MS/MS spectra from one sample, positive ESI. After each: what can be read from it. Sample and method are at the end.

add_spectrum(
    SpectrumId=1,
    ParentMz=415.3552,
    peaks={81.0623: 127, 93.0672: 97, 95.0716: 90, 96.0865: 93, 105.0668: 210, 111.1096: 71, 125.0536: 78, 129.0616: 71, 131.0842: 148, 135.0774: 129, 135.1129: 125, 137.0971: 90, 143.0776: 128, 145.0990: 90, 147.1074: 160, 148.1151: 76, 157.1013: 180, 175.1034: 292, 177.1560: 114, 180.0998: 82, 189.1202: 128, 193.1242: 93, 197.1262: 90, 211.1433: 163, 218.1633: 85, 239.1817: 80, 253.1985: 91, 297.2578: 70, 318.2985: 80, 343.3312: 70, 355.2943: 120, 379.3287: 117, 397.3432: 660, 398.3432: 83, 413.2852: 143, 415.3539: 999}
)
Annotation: Ion formula probably C28H47O2+. Elutes at 9.8 min.

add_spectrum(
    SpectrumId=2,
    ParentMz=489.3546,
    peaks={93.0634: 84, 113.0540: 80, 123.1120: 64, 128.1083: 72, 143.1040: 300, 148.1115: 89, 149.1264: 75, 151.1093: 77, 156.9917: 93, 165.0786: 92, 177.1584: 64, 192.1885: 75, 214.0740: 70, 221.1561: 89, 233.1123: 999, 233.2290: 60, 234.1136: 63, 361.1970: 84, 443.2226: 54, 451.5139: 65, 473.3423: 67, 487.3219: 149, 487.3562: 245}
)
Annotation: Ion formula probably C28H50NaO5+. A better scan would help confirm this. Much of the strong signal is not assigned to this ion. Elutes at 9.7 min.

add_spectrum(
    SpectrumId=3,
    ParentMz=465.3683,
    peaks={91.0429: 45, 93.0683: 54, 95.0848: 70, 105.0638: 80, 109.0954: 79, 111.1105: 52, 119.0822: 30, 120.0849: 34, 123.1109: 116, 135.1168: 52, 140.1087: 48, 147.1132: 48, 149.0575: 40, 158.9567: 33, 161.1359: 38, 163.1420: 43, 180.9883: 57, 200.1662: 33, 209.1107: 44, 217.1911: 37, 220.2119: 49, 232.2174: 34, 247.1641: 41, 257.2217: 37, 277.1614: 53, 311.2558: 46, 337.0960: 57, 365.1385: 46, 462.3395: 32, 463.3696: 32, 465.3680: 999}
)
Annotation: Ion formula probably C30H50NaO2+. This ion alone may not settle the call. Elutes at 10.0 min.

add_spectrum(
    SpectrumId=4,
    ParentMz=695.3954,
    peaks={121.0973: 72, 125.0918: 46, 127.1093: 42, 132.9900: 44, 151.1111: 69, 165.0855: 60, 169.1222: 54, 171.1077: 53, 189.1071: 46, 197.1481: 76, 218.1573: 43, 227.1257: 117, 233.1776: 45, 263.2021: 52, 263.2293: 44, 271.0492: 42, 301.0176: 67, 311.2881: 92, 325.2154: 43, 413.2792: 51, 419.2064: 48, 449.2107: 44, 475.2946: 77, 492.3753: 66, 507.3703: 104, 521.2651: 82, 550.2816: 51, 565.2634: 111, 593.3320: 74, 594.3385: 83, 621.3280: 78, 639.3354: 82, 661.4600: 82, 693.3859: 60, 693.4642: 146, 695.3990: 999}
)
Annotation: Mass differences fit C4H8 to 639.3354. Fragments with one fitting formula: 169.1222 C10H17O2+. No formula scored well. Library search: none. Elutes at 9.6 min.

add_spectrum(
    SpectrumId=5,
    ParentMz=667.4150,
    peaks={77.0457: 67, 88.9937: 57, 90.9728: 54, 95.0822: 65, 121.0951: 58, 139.1508: 50, 175.1448: 57, 183.0963: 73, 229.1466: 56, 233.0914: 51, 278.2182: 48, 291.1440: (51, "C13H23O7+"), 296.2076: 46, 311.2855: 54, 313.1673: 45, 325.1989: 102, 335.0691: 76, 351.2515: (54, "C21H35O4+"), 365.1373: (205, "C22H21O5+"), 366.1314: 55, 386.2914: 58, 399.2699: (56, "C20H40NaO6+"), 465.2060: 58, 511.5611: 56, 578.3889: 53, 599.4265: 999, 600.3652: 51, 600.4324: 442, 621.4097: (81, "C37H58NaO6+"), 622.4071: 54, 623.4131: 57, 633.4527: 63, 664.2488: 53, 664.4789: 84, 665.4195: 121, 665.4990: 164}
)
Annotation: Ion formula probably C38H60NaO8+. A better scan would help confirm this. Confidence 0.80. Elutes at 9.8 min.

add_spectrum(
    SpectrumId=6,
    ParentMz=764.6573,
    peaks={85.0221: 34, 87.0370: 59, 97.0604: 44, 116.0712: 64, 149.1319: 37, 166.1262: 35, 175.1280: 43, 183.2099: 38, 233.1695: 48, 239.1418: 37, 240.1665: 44, 269.2016: 37, 283.2616: (999, "C18H35O2+"), 284.2649: 177, 299.1853: 40, 325.0504: 34, 325.1910: 36, 328.2357: 34, 336.2039: 35, 337.0962: 45, 353.0809: 53, 354.0895: 35, 365.1327: 201, 366.1366: 47, 367.2072: 40, 395.3223: 36, 423.2897: 41, 424.3261: (42, "C21H46NO7+"), 449.3270: 37, 465.3657: 37, 517.3267: 34, 589.3560: 34, 761.5686: 52, 762.5299: 34, 762.5690: 77, 764.6465: 90}
)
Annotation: Ion formula probably C43H90NO9+. A better scan would help confirm this. Confidence 0.72. Elutes at 9.9 min.
Chance of each structure for C43H86O9 [M+NH4]+: CCCCCCCCCCCCCCCC(=O)OCCOCCOCCOCCOCCOCCOCCOCCCCCCCCCCCCC, p=0.34; none of these, p=0.66

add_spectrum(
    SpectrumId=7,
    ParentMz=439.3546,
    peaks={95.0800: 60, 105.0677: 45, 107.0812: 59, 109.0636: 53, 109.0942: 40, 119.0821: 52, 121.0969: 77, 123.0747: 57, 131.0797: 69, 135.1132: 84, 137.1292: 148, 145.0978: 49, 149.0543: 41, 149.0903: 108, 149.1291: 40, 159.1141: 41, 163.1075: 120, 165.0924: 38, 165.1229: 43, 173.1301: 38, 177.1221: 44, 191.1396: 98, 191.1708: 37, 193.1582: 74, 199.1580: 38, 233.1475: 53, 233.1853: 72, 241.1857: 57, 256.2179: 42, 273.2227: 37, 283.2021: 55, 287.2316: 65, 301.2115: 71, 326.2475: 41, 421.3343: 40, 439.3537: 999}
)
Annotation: Ion formula probably C30H47O2+. Elutes at 9.6 min.

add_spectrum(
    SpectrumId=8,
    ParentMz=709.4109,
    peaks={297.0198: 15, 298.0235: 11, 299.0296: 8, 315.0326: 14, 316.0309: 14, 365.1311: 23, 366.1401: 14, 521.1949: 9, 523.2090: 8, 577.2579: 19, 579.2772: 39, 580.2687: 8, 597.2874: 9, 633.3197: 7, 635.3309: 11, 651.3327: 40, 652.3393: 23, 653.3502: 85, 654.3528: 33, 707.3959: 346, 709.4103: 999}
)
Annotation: Mass differences fit C4H8 to 653.3502. Ranked ion formulas (unconfirmed): C33H61N2O14+ 0.08. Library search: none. Elutes at 9.6 min.

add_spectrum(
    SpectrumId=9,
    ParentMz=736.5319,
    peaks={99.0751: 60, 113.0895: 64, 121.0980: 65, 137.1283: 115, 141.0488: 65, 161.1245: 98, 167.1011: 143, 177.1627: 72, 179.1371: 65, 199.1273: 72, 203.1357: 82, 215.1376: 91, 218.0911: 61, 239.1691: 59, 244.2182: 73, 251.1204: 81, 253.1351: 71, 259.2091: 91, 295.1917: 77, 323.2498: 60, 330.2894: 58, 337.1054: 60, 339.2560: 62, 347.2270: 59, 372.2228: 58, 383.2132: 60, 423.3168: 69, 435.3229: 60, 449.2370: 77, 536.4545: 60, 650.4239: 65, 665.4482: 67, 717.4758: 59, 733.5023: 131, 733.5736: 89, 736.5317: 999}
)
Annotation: Ion formula probably C40H75NNaO9+. This ion alone may not settle the call. Elutes at 10.0 min.

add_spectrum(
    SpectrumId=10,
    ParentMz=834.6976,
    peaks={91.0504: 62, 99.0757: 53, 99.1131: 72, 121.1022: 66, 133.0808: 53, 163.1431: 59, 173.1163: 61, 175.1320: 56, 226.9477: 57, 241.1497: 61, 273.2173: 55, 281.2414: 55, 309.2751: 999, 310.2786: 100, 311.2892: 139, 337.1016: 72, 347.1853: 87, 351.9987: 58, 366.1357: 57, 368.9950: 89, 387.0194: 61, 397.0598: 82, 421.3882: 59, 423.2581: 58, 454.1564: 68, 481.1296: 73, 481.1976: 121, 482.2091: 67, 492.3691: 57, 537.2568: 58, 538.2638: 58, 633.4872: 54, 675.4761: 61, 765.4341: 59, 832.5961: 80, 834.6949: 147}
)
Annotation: Ion formula probably C54H92NO5+. This ion alone may not settle the call. Much of the strong signal is not assigned to this ion. Elutes at 9.9 min.

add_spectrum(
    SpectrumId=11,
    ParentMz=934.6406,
    peaks={205.2063: 77, 259.1616: 95, 415.1764: (294, "C26H25NO4+•"), 416.1863: (82, "C26H26NO4+"), 471.1864: 95, 471.2357: (720, "C27H35O7+"), 472.2424: (236, "C27H36O7+•"), 477.3503: (75, "C36H45+"), 527.3005: (951, "C31H43O7+"), 528.2994: 572, 563.2306: 83, 564.2300: 99, 581.2394: (855, "C32H37O10+"), 582.2396: 204, 583.3619: (182, "C35H51O7+"), 584.3553: (88, "C34H50NO7+"), 619.2895: 221, 637.2955: (729, "C36H45O10+"), 638.2940: (360, "C35H44NO10+"), 639.3026: 87, 639.4166: 140, 640.4358: (79, "C42H58NO4+"), 675.3495: 328, 676.3627: 147, 691.4120: 76, 693.3668: 999, 694.3734: 281, 695.3671: (143, "C39H53NO10+•"), 731.4109: 455, 732.4204: (225, "C44H60O9+•"), 749.4247: (748, "C44H61O10+"), 750.4311: 352, 770.5304: 86, 807.4905: 76, 867.0474: 84, 934.6397: (223, "precursor")}
)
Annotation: Ion formula probably C56H88NO10+. Confidence 0.48. Elutes at 10.0 min.

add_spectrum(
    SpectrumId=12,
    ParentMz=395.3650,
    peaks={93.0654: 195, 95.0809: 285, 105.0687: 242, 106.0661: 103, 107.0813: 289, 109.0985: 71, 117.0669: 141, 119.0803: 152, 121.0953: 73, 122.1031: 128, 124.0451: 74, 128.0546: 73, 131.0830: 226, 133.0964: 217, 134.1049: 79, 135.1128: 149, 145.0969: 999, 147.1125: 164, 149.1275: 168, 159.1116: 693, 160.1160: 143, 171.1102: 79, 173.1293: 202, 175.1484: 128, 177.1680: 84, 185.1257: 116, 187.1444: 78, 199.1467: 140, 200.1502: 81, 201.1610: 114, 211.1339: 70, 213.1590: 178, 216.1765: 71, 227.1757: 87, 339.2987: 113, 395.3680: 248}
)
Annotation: Composition C29H47+; not identified further. A better scan would help confirm this. Much of the strong signal is not assigned to this ion. Elutes at 9.8 min.

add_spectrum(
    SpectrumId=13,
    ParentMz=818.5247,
    peaks={117.0857: 21, 263.0162: 32, 309.0237: (50, "C13H9O9+"), 335.0032: 30, 337.0182: (65, "C14H9O10+"), 353.0107: 136, 354.0176: 25, 355.0283: (999, "C14H11O11+"), 356.0323: 143, 357.0336: 21, 373.0392: (69, "C14H13O12+"), 409.0759: 35, 411.0907: (318, "C18H19O11+"), 412.0930: 44, 429.1018: (48, "C18H21O12+"), 467.1522: 65, 468.1577: 31, 485.1647: 62, 541.2245: 140, 542.2319: 23, 597.2902: 76, 598.2914: 23, 727.4190: 26, 728.4263: 25}
)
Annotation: Ion formula probably C42H76NO14+. This ion alone may not settle the call. Confidence 0.80. Elutes at 10.1 min.

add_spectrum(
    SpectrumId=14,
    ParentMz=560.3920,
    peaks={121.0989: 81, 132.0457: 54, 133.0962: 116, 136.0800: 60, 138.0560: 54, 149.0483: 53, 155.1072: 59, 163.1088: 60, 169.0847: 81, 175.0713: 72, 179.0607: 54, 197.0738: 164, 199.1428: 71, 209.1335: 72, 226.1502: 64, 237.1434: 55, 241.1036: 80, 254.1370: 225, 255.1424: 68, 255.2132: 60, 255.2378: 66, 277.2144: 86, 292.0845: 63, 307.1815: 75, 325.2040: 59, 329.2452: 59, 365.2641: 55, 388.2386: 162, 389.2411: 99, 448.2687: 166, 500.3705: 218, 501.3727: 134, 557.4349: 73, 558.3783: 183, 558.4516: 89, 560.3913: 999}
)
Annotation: Ion formula probably C31H55NNaO6+. A better scan would help confirm this. Elutes at 9.6 min.

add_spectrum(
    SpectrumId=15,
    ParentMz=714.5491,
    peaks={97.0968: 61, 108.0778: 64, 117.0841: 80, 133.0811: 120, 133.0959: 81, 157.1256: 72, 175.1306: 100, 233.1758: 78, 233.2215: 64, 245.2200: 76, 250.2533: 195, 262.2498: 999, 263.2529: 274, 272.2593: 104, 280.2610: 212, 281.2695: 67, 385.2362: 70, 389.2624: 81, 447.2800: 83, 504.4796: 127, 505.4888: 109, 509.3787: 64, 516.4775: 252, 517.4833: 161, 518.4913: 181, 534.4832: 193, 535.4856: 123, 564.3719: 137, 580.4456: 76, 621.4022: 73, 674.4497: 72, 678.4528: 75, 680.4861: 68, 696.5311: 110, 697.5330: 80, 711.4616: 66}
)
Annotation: Ion formula probably C40H76NO9+. A better scan would help confirm this. Elutes at 10.0 min.

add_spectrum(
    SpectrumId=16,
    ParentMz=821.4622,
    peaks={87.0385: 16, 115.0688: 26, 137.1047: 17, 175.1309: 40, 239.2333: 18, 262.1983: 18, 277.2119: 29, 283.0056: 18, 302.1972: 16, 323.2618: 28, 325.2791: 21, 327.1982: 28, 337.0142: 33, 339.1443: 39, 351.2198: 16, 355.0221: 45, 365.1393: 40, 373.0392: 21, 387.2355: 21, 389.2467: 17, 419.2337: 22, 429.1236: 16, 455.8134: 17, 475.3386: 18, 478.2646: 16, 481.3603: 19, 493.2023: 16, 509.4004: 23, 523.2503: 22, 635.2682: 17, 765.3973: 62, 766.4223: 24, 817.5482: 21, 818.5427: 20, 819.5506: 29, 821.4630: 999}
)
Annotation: Ion formula probably C42H70NaO14+. A better scan would help confirm this. Elutes at 10.1 min.

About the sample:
Organism or sample type: Homo sapiens
Instrument: maXis
Study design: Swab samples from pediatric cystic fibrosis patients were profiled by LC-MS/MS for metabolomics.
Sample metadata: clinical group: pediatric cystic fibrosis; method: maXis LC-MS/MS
Project: Pediatric CF samples
Tags: Cystic fibrosis, pediatric
